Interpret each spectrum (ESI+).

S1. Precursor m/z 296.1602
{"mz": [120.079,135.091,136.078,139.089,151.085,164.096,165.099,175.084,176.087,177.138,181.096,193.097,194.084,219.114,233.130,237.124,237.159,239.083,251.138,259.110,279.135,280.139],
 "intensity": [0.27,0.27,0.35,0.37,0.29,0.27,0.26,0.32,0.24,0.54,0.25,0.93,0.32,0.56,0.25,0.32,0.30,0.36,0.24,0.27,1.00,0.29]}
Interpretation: Tentative composition C14H22N3O4+. Elutes at 212 s.
Annotated peaks: 135.091 C8H11N2+; 177.138 C11H17N2+; 181.096 C9H13N2O2+; 193.097 C10H13N2O2+; 194.084 C13H10N2+•; 237.124 C12H17N2O3+ (C2H5NO lost); 237.159 C13H21N2O2+ (CHNO2 lost); 251.138 C13H19N2O3+ (CH3NO lost); 279.135 C14H19N2O4+ (NH3 lost)

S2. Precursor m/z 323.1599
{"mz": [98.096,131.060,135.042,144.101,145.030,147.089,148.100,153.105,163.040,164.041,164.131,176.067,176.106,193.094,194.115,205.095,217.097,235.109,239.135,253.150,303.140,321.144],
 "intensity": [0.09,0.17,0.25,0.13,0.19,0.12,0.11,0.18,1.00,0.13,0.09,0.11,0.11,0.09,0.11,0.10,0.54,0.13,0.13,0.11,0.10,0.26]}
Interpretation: Tentative composition C16H23N2O5+. Elutes at 213 s.

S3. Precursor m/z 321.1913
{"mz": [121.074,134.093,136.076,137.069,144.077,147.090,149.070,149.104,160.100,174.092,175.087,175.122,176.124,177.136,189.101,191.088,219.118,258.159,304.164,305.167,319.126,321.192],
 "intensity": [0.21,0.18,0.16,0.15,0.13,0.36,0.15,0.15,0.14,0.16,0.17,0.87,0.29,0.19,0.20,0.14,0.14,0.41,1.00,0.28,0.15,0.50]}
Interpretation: Tentative composition C16H25N4O3+. Elutes at 218 s.
Annotated peaks: 134.093 C4H12N3O2+; 136.076 C8H10NO+; 147.090 C9H11N2+; 149.070 C8H9N2O+; 174.092 C11H12NO+; 175.087 C10H11N2O+; 175.122 C11H15N2+; 258.159 C15H20N3O+ (CH5NO2 lost); 304.164 C16H22N3O3+ (NH3 lost); 321.192 precursor

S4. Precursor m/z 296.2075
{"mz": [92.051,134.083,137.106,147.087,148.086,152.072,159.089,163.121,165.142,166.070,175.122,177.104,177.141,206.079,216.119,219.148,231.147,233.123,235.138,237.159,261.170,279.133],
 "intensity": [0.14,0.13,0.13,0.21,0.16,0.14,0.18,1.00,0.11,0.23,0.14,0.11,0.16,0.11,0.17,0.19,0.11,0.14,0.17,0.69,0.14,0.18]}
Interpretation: Mass differences fit H2O + NH3 to 261.170. By mass alone: 148.086 C8H10N3+, 137.106 C8H13N2+. Elutes at 218 s.

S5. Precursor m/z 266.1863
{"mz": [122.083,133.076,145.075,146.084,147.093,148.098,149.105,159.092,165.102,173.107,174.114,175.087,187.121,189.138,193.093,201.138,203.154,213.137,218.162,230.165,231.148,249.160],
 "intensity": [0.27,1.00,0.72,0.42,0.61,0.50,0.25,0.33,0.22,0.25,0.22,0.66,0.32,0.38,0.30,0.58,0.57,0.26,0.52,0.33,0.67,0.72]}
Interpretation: Tentative composition C14H24N3O2+. Elutes at 219 s.
Annotated peaks: 122.083 C7H10N2+•; 133.076 C8H9N2+; 145.075 C9H9N2+; 146.084 C9H10N2+•; 165.102 C9H13N2O+; 173.107 C11H13N2+ (C3H11NO2 lost); 189.138 C12H17N2+ (C2H7NO2 lost); 201.138 C13H17N2+ (CH7NO2 lost); 203.154 C13H19N2+ (CH5NO2 lost); 230.165 C14H20N3+ (2 H2O lost); 231.148 C14H19N2O+ (H2O + NH3 lost); 249.160 C14H21N2O2+ (NH3 lost)

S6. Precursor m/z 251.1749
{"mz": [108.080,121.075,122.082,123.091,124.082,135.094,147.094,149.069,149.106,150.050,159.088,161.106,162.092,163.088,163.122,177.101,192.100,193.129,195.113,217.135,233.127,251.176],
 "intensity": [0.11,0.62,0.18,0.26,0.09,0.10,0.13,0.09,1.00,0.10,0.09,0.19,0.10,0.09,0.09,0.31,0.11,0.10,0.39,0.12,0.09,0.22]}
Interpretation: Tentative composition C14H23N2O2+. Elutes at 219 s.
Annotated peaks: 108.080 C7H10N+; 121.075 C7H9N2+; 123.091 C7H11N2+; 149.106 C9H13N2+; 161.106 C10H13N2+ (C4H10O2 lost); 162.092 C10H12NO+ (C4H11NO lost); 163.122 C10H15N2+ (C4H8O2 lost); 195.113 C10H15N2O2+ (C4H8 lost); 251.176 precursor

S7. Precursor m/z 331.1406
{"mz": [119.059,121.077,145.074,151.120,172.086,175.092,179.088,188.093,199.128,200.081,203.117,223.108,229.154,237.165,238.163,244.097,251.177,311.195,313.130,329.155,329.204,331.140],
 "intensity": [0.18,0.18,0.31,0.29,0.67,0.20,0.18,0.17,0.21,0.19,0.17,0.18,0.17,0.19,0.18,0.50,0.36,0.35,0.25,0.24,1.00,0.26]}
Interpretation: Mass differences fit H2O to 313.130. By mass alone: 172.086 C10H10N3+. Elutes at 220 s.

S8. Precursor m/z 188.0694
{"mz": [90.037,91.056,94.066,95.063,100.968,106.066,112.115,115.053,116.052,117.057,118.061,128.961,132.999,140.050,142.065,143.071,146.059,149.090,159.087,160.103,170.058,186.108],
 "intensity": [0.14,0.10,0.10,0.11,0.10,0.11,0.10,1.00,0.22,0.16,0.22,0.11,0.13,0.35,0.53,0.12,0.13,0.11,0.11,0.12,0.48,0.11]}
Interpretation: Mass differences fit H2O to 170.058, C2H2O to 146.059, CH2O2 to 142.065. By mass alone: 142.065 C10H8N+, 94.066 C6H8N+. Elutes at 221 s.

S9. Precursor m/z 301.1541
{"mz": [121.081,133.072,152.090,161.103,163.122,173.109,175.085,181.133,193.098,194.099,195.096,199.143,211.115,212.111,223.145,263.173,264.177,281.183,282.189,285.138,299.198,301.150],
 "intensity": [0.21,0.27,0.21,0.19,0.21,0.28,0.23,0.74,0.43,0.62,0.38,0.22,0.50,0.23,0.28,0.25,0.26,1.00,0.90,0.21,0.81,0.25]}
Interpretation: Tentative composition C17H21N2O3+. Some main peaks are unassigned, so the spectrum may be mixed. Elutes at 228 s.

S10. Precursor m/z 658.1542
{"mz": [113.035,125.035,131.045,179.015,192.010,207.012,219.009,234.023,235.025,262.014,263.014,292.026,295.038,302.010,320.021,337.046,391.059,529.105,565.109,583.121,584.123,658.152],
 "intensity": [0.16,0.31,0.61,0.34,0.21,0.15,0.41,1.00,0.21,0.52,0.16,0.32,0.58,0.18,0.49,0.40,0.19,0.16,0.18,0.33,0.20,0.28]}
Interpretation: Tentative composition C26H32N3O15S+. Elutes at 232 s.
Annotated peaks: 113.035 C4H5N2O2+; 125.035 C5H5N2O2+; 131.045 C4H7N2O3+; 179.015 C9H7O2S+; 219.009 C2H7N2O10+; 234.023 C11H8NO3S+; 262.014 C3H8N3O11+; 263.014 C7H7N2O9+; 337.046 C17H9N2O6+; 565.109 C24H25N2O12S+ (C2H7NO3 lost); 583.121 C24H27N2O13S+ (C2H5NO2 lost); 658.152 precursor

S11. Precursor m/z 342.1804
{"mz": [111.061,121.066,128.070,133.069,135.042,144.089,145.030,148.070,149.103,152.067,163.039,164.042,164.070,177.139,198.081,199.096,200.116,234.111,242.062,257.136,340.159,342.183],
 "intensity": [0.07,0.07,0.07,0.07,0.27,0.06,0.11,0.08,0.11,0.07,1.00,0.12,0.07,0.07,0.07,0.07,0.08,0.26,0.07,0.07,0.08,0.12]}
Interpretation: Tentative composition C19H24N3O3+. Elutes at 232 s.
Annotated peaks: 128.070 C6H10NO2+; 135.042 C6H5N3O+•; 163.039 C9H7O3+; 164.070 C9H10NO2+; 177.139 C11H17N2+; 234.111 C13H16NO3+; 342.183 precursor

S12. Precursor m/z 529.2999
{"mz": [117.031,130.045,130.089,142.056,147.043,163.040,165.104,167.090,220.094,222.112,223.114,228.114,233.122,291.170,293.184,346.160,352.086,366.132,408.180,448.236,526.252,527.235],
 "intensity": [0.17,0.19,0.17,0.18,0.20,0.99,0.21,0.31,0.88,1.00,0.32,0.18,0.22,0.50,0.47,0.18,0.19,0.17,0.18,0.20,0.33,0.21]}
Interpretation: C28H41N4O6+; most likely C28H40N4O6 as [M+H]+. No structure assigned. A better scan would help confirm this. Elutes at 235 s.
Chance of each structure for C28H40N4O6 [M+H]+: O=C(C=Cc1ccc(O)c(O)c1)NCCCNCCCCNCCCNC(=O)CCc1ccc(O)c(O)c1 (in silico), p=0.15; something else, p=0.85
Annotated peaks: 147.043 C9H7O2+; 222.112 C12H16NO3+; 291.170 C16H23N2O3+; 293.184 C16H25N2O3+; 448.236 C27H32N2O4+•

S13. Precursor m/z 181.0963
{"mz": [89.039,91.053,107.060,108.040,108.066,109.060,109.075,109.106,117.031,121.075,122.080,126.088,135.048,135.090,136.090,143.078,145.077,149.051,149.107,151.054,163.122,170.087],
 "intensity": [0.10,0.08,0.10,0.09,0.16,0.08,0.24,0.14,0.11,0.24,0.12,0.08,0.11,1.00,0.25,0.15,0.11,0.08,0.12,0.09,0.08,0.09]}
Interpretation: The ion is C9H13N2O2+. A better scan would help confirm this. Elutes at 240 s.

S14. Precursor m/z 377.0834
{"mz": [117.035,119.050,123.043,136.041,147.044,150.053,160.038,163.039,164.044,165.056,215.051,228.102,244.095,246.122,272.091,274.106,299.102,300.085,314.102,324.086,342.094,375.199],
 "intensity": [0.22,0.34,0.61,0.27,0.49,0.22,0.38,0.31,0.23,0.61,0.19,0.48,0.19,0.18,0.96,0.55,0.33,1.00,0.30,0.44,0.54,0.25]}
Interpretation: The ion is C16H18NaO9+. This ion alone may not settle the call. Elutes at 241 s.

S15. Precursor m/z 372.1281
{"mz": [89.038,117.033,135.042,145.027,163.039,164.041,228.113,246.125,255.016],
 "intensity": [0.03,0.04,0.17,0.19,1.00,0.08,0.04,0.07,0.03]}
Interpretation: Tentative composition C16H22NO9+. This ion alone may not settle the call. Elutes at 242 s.
Annotated peaks: 117.033 C8H5O+; 163.039 C9H7O3+

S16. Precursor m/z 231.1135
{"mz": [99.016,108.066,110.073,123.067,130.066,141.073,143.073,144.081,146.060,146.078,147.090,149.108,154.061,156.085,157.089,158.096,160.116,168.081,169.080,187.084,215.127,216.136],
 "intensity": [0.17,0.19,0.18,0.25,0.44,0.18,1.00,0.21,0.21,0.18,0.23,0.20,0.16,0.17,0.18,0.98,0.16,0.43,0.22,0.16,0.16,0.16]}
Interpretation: Tentative composition C13H15N2O2+. Elutes at 245 s.

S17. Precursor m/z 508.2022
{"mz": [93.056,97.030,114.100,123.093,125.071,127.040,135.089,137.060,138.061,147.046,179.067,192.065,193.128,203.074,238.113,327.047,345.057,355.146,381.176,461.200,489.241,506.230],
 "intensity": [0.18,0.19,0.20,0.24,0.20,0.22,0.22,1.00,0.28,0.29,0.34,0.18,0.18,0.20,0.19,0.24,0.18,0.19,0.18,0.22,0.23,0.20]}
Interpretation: By mass alone: 137.060 C8H9O2+, 125.071 C6H9N2O+. Elutes at 247 s.

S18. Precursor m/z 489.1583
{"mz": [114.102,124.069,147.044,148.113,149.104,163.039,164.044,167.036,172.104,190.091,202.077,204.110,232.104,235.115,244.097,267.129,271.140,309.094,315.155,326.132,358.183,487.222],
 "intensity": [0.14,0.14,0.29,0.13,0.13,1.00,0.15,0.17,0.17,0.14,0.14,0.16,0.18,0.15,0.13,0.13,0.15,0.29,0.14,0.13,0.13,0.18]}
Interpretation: Mass differences fit C6H12O6 to 309.094. By mass alone: 114.102 C5H12N3+. Elutes at 253 s.

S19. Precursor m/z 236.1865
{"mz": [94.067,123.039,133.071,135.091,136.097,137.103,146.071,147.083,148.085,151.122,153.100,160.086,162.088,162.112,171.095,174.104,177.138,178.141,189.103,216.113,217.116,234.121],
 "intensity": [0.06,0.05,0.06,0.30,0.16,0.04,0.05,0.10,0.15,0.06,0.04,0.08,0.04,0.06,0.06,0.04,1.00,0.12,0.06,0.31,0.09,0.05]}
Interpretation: Tentative composition C12H22N5+. The call may need more than this one scan. Elutes at 256 s.
Annotated peaks: 135.091 C8H11N2+; 151.122 C9H15N2+ (C3H7N3 lost); 177.138 C11H17N2+ (CH5N3 lost)

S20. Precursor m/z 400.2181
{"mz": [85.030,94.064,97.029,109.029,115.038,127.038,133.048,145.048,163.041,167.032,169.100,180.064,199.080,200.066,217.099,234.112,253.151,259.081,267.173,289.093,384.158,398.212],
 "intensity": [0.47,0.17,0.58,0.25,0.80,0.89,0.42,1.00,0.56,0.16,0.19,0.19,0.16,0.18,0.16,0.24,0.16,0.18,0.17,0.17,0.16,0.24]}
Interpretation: By mass alone: 115.038 C5H7O3+, 109.029 C6H5O2+, 97.029 C5H5O2+. Elutes at 259 s.

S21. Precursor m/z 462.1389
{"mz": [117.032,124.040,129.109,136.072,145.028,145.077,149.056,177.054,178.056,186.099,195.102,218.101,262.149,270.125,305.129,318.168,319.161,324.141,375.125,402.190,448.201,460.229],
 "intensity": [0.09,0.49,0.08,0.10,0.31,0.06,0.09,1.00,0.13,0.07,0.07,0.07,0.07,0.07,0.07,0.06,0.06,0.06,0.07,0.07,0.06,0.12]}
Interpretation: Tentative composition C22H24NO10+. Elutes at 265 s.
Annotated peaks: 117.032 C8H5O+; 124.040 C6H6NO2+; 145.028 C9H5O2+; 177.054 C10H9O3+; 218.101 C9H16NO5+

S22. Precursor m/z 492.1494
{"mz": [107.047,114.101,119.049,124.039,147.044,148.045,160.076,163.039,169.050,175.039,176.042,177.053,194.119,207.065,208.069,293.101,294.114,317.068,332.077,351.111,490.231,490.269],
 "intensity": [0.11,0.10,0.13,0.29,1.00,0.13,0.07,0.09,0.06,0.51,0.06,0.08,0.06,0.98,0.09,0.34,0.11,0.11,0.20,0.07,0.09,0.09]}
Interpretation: C23H26NO11+; most likely C23H25NO11 as [M+H]+. No structure assigned. A better scan would help confirm this. Elutes at 267 s.
Chance of each structure for C23H25NO11 [M+H]+: COc1cc(C=CC(=O)OCC2OC(OC(=O)c3cccnc3)C(O)C(O)C2O)cc(OC)c1O (in silico), p=0.17; something else, p=0.83
Annotated peaks: 119.049 C8H7O+; 124.039 C6H6NO2+; 147.044 C9H7O2+; 160.076 C10H10NO+; 163.039 C9H7O3+; 169.050 C8H9O4+; 175.039 C10H7O3+; 207.065 C11H11O4+; 293.101 C15H17O6+; 332.077 C16H14NO7+

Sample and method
Sample origin: Solanum tuberosum
Acquired on: maXis Impact
Preparation in this study: Potato samples processed by six cooking methods, extracted, 5 ul injected on C18 reversed-phase UHPLC, Bruker maXis Impact, positive-mode LC-MS/MS.
Strain: Purple Majesty
Material: potato tuber
Method: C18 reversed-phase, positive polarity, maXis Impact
Treatment: Fries
Flesh color: Purple
Study: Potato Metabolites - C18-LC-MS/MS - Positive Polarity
